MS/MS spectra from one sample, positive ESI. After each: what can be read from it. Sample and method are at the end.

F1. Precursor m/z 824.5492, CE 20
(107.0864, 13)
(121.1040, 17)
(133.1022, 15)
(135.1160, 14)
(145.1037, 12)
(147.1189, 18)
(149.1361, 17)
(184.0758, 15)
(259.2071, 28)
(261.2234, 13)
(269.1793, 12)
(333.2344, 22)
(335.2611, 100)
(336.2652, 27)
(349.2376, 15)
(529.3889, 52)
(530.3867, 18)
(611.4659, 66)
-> By mass alone: 135.1160 C10H15+, 107.0864 C8H11+. RT 3.0 min.

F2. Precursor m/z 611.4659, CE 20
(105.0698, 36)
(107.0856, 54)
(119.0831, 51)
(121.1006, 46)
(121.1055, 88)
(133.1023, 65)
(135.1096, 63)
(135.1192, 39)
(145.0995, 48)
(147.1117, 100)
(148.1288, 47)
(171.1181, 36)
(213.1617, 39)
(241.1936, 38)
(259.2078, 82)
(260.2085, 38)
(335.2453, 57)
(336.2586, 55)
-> By mass alone: 107.0856 C8H11+, 105.0698 C8H9+. RT 3.0 min.

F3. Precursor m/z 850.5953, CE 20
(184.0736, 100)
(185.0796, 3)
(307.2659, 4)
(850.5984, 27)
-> C48H85NO9P+; most likely C48H84NO9P as [M+H]+. No structure assigned. Likely class: Glycerophospholipids. This scan alone may not settle the call. RT 3.1 min.
Peaks: 184.0736: C5H15NO4P+; 850.5984: precursor

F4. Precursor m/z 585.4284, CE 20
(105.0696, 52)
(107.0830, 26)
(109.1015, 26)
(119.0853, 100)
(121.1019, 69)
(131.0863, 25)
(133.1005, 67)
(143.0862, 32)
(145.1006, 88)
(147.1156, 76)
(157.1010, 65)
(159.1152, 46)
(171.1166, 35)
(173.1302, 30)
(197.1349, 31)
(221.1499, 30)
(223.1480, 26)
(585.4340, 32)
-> [M+H]+ of C40H56O3; best candidate, uncertain: Antheraxanthin, CC(C=CC=C(C)C=CC1=C(C)CC(O)CC1(C)C)=CC=CC=C(C)C=CC=C(C)C=CC12OC1(C)CC(O)CC2(C)C. Likely class: Prenol lipids. RT 3.1 min.
Candidates for C40H56O3 [M+H]+, with the chance of each: 0.50 Antheraxanthin, CC(C=CC=C(C)C=CC1=C(C)CC(O)CC1(C)C)=CC=CC=C(C)C=CC=C(C)C=CC12OC1(C)CC(O)CC2(C)C; 0.14 Flavoxanthin, CC(C=CC=C(C)C=CC1C(C)=CC(O)CC1(C)C)=CC=CC=C(C)C=CC=C(C)C1C=C2C(C)(C)CC(O)CC2(C)O1; 0.07 CC(C=CC=C(C)C=CC1C(C)=CC(O)CC1(C)C)=CC=CC=C(C)C=CC=C(C)C=CC1(O)C(C)=CC(O)CC1(C)C; 0.29 not listed
Peaks: 105.0696: C8H9+; 109.1015: C8H13+; 119.0853: C9H11+; 131.0863: C10H11+; 133.1005: C10H13+; 143.0862: C11H11+; 145.1006: C11H13+; 157.1010: C12H13+; 171.1166: C13H15+; 223.1480: C17H19+; 585.4340: precursor

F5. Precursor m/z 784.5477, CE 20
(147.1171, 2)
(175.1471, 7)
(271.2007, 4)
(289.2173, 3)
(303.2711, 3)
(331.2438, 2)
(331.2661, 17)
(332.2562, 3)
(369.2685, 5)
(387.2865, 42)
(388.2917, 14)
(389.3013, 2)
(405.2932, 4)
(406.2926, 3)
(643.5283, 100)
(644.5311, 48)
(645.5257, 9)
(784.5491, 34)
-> Best ion formula, uncertain: C43H79NO9P+. RT 3.2 min.
Peaks: 175.1471: C13H19+; 643.5283: C41H71O5+; 784.5491: precursor

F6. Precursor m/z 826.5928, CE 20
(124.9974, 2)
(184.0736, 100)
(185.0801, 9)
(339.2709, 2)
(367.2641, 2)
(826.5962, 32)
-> Probably PC 38:4;O, C46H84NO9P, as [M+H]+. RT 3.2 min.
Peaks: 184.0736: C5H15NO4P+; 185.0801: C9H13O4+; 826.5962: precursor

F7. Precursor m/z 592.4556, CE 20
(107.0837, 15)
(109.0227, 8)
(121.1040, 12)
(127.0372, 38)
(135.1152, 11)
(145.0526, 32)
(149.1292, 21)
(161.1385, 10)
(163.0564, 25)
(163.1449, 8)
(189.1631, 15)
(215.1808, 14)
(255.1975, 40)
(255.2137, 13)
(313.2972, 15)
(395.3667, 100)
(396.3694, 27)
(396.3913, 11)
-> Best ion formula, uncertain: C35H62NO6+. Likely class: Steroids and steroid derivatives. RT 3.3 min.
Peaks: 189.1631: C14H21+; 255.1975: C18H25N+•; 395.3667: C29H47+

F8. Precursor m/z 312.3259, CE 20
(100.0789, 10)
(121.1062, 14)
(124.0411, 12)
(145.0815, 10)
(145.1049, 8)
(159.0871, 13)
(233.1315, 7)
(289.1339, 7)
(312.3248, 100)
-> Best ion formula, uncertain: C20H42NO+. This scan alone may not settle the call. RT 3.3 min.

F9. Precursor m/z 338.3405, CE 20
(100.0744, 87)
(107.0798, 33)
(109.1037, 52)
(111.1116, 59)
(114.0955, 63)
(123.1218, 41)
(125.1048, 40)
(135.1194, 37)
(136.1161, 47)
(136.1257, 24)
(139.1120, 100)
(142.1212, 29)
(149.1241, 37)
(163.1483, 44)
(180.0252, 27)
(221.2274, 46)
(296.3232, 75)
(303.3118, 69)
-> Best ion formula, uncertain: C22H44NO+. Some main peaks are unassigned, so the spectrum may be mixed. RT 3.4 min.

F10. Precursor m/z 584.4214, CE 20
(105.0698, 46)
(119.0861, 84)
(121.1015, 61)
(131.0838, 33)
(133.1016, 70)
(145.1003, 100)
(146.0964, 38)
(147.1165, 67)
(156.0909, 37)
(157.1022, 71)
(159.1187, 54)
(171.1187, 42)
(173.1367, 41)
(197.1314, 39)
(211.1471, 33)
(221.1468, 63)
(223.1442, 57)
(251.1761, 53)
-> By mass alone: 147.1165 C11H15+, 146.0964 C10H12N+, 145.1003 C11H13+, 133.1016 C10H13+, 119.0861 C9H11+, 105.0698 C8H9+. RT 3.4 min.

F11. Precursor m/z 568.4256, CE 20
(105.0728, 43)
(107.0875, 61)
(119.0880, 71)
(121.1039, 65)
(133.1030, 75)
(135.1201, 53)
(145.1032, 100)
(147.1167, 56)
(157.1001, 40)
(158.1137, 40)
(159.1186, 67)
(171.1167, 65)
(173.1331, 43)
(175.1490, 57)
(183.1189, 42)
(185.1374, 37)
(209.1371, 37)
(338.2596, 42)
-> By mass alone: 173.1331 C13H17+, 171.1167 C13H15+, 147.1167 C11H15+. RT 3.5 min.

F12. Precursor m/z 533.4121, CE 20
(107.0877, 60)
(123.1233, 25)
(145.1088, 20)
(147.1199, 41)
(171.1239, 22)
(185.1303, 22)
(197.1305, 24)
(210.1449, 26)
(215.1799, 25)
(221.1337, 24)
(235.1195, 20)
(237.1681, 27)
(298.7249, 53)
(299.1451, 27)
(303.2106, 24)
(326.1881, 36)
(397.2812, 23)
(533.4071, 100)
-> No confident match or formula. RT 3.5 min.

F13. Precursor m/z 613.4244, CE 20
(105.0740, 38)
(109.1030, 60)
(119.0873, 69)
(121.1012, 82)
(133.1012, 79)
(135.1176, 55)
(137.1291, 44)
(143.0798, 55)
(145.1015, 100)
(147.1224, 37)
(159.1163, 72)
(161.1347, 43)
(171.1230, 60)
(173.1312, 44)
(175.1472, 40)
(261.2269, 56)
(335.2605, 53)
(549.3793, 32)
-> Best ion formula, uncertain: C41H57O4+. This scan alone may not settle the call. RT 3.5 min.

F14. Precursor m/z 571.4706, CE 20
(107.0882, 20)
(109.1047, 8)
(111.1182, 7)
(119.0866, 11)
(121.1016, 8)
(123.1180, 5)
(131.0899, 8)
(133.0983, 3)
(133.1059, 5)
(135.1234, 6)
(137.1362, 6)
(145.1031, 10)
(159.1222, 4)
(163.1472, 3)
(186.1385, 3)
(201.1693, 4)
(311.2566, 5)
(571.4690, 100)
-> Best ion formula, uncertain: C37H63O4+. RT 3.6 min.

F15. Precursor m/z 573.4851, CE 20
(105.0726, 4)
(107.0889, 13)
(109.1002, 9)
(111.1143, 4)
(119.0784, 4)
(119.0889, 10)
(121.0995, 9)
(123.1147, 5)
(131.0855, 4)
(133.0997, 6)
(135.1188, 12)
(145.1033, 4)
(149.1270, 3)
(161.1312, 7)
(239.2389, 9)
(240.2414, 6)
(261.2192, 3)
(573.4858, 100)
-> Best ion formula, uncertain: C37H65O4+. This scan alone may not settle the call. RT 3.6 min.

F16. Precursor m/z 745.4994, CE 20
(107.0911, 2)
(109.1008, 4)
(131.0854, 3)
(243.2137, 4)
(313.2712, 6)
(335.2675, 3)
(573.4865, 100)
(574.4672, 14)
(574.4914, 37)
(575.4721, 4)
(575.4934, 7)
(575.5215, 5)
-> C40H74O10P+; most likely C40H73O10P as [M+H]+. No structure assigned. Likely class: Glycerophospholipids. This scan alone may not settle the call. RT 3.7 min.
Peaks: 109.1008: C8H13+; 573.4865: C37H65O4+; 575.5215: C34H71O6+

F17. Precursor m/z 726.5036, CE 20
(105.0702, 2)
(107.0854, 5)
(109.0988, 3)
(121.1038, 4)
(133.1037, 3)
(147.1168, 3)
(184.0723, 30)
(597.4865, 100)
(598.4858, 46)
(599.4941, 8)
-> Composition C40H73NO8P+; not identified further. RT 3.7 min.

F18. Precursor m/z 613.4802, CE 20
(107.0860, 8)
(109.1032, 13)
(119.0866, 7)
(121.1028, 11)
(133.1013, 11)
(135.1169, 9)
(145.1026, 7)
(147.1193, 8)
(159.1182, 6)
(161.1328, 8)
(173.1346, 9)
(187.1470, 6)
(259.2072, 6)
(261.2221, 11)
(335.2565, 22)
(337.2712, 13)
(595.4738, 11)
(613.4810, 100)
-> Composition C39H65O5+; not identified further. This scan alone may not settle the call. RT 3.8 min.

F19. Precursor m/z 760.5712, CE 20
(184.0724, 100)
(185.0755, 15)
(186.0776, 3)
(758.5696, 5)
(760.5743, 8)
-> Probably PC 34:2, C42H80NO8P, as [M+H]+. What was isolated is the M+2 isotope of that ion. RT 4.2 min.

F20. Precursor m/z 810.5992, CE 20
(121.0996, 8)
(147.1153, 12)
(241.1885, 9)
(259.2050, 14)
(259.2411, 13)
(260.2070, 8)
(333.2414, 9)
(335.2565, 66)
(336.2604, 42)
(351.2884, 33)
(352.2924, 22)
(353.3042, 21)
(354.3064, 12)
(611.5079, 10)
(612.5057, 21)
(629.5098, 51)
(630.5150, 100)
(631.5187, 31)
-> Best ion formula, uncertain: C46H85NO8P+. RT 4.2 min.
Peaks: 259.2050: C18H27O+; 259.2411: C19H31+; 333.2414: C21H33O3+; 335.2565: C21H35O3+; 351.2884: C22H39O3+; 353.3042: C22H41O3+; 611.5079: C43H65NO+•

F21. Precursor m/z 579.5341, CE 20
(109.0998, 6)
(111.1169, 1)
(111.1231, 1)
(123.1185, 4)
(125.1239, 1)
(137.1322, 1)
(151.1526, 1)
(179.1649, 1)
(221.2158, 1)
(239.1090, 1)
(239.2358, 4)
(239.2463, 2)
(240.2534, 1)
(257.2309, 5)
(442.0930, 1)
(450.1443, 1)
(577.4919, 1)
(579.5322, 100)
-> Best ion formula, uncertain: C37H71O4+. This scan alone may not settle the call. RT 4.3 min.

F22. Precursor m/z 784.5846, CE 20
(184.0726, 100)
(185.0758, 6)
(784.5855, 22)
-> C44H83NO8P+; most likely C44H82NO8P as [M+H]+. No structure assigned. Likely class: Glycerophospholipids. RT 4.4 min.
Peaks: 184.0726: C5H15NO4P+; 784.5855: precursor

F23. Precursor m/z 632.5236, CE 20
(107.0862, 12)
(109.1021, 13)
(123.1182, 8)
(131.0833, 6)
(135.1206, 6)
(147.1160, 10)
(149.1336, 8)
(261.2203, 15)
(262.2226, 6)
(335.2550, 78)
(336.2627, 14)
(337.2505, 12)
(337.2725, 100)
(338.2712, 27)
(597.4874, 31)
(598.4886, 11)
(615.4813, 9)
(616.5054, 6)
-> C39H70NO5+; most likely C39H66O5 as [M+NH4]+. No structure assigned. Likely class: Glycerolipids. This scan alone may not settle the call. RT 4.6 min.
Peaks: 107.0862: C8H11+; 109.1021: C8H13+; 147.1160: C11H15+; 261.2203: C18H29O+; 337.2725: C21H37O3+; 597.4874: C39H65O4+ loss of H2O + NH3

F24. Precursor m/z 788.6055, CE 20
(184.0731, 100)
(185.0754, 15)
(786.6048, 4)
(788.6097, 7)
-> Composition C44H85NO8P+; not identified further. Likely class: Glycerophospholipids. What was isolated is the M+2 isotope of that ion. RT 4.6 min.

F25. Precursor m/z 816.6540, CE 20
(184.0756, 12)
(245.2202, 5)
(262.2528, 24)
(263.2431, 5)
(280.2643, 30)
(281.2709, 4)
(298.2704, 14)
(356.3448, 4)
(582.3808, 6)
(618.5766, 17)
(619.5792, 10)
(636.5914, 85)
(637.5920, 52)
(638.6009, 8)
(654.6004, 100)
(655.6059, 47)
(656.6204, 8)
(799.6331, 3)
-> Tentatively the lipid HexCer 40:1;O4 (C46H89NO10, [M+H]+). RT 4.8 min.
Peaks: 184.0756: C12H10NO+; 262.2528: C18H32N+; 280.2643: C18H34NO+; 618.5766: C44H74O+•; 619.5792: C44H75O+; 636.5914: C40H78NO4+; 637.5920: C44H77O2+; 654.6004: C40H80NO5+; 656.6204: C40H82NO5+

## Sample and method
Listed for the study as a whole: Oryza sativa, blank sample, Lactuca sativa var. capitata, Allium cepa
Mass spectrometer: Waters Xevo G2 Q-Tof
Sample: cultivar: Futohetima; tissue: leaf, stem; growth med: soil (promix and vermiculite); organism: Luffa aegyptiaca
Project: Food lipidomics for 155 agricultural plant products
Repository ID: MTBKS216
